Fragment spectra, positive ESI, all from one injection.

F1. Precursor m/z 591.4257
171.9802 10; 177.1144 10; 410.7201 14; 411.3621 100 "C29H47O+ (loss of C6H12O6)"; 412.3627 22; 412.4443 12; 413.3650 15 "C25H49O4+ (loss of C10H10O3)"; 429.3672 15; 431.3824 10; 589.4268 24
ID: Ion formula C35H59O7+; adduct and structure open. This scan alone may not settle the call. Confidence 0.94. It comes off at 504 s.

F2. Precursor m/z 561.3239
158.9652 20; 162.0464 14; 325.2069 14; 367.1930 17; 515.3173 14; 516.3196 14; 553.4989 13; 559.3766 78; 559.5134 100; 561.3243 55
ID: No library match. Formula: undetermined. Neutral losses: CH2O2 to 515.3173. It comes off at 747 s.

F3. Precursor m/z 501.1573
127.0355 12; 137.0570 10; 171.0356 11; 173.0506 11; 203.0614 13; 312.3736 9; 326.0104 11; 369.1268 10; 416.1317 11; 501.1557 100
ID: Tentative composition C20H30NaO13+. Another ion of the same compound would help confirm this. It comes off at 186 s.

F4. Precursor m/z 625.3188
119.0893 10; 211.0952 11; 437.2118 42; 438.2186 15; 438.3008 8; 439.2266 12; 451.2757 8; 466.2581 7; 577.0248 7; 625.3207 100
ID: Tentative composition C30H50NaO12+. Another ion of the same compound would help confirm this. It comes off at 373 s.

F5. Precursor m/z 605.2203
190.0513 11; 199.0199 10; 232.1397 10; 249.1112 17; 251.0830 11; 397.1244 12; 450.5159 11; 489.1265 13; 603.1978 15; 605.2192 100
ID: Ion formula C28H38NaO13+; adduct and structure open. Another ion of the same compound would help confirm this. It comes off at 210 s.

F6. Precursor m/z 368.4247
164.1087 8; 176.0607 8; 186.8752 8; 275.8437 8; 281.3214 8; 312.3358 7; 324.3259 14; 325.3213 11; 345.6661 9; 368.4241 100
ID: Tentative composition C25H54N+. It comes off at 648 s.

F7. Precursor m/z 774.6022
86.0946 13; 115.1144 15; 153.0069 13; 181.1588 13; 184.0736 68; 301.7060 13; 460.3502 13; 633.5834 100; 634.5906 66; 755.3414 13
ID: Tentative composition C43H85NO8P+. It comes off at 507 s.

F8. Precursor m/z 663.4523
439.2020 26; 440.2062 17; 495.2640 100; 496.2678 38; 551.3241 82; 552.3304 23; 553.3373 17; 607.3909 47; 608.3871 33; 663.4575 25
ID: Tentatively Tris(2,4-di-tert-butylphenyl)phosphate, CC(C)(C)c1ccc(OP(=O)(Oc2ccc(C(C)(C)C)cc2C(C)(C)C)Oc2ccc(C(C)(C)C)cc2C(C)(C)C)c(C(C)(C)C)c1 (C42H63O4P, [M+H]+). It comes off at 574 s.

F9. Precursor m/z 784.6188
124.0865 12; 184.0726 100 "C5H15NO4P+"; 251.0798 12; 323.3100 12; 390.2712 11; 395.3451 11; 421.2366 11; 603.5329 12 "C39H71O4+ (loss of C6H16NO3P)"; 643.6094 27; 782.5624 14
ID: Tentative composition C45H87NO7P+. Confidence 0.57. It comes off at 565 s.

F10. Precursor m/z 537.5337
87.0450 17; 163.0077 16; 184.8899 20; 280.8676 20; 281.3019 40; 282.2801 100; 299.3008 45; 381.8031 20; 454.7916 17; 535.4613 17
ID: C34H69N2O2+; most likely C34H68N2O2 as [M+H]+. No structure assigned. Much of the strong signal is not assigned to this ion. It comes off at 637 s.

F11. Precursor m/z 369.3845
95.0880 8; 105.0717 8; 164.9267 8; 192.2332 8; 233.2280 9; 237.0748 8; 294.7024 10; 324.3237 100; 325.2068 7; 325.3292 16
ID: Ion formula C23H49N2O+; adduct and structure open. This scan alone may not settle the call. It comes off at 473 s.

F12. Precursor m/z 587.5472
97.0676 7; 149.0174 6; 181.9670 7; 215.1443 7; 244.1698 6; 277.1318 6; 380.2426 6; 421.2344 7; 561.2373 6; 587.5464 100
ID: Tentative composition C36H72N2NaO2+. Another ion of the same compound would help confirm this. It comes off at 670 s.

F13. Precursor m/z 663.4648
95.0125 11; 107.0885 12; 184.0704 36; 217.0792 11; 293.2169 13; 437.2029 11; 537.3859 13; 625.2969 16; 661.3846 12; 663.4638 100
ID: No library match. Formula: undetermined. Small ions: 95.0125 C5H3O2+. It comes off at 450 s.

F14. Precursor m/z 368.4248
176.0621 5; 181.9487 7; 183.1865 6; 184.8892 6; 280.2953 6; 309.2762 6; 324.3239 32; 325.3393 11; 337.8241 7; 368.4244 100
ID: Tentative composition C25H54N+. This scan alone may not settle the call. It comes off at 741 s.

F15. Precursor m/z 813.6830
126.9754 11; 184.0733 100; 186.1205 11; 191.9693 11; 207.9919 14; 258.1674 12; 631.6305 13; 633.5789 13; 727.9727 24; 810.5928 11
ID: Likely the lipid SM 42:2;O2 (C47H93N2O6P, [M+H]+). It comes off at 613 s.

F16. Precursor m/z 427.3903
248.8616 7; 265.8661 6; 302.1965 7; 309.2780 6 "C20H37O2+ (loss of C5H14N2O)"; 319.1708 6; 322.0789 6; 324.3254 100 "C21H42NO+ (loss of C4H9NO2)"; 325.3309 54; 325.3836 7 "C23H49+ (loss of C2H2N2O3)"; 336.8679 6
ID: C25H51N2O3+; most likely C25H50N2O3 as [M+H]+. No structure assigned. This scan alone may not settle the call. Confidence 0.88. It comes off at 446 s.
Ranked candidates for C25H50N2O3 [M+H]+: carboxymethyl-dimethyl-[3-(octadecanoylamino)propyl]azanium, CCCCCCCCCCCCCCCCCC(=O)NCCC[N+](C)(C)CC(=O)[O-] (0.35); CC(C)CCCCCCCCCCCCCCC(=O)NCCC[N+](C)(C)CC(=O)[O-] (0.07); other (0.58)

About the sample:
Source: Mus musculus
Instrument: maXis
Health: healthy
Genotype: specific pathogen free
Method: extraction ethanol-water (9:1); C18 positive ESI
Extract: ethanol-water (9:1)
Sex: female
Dataset: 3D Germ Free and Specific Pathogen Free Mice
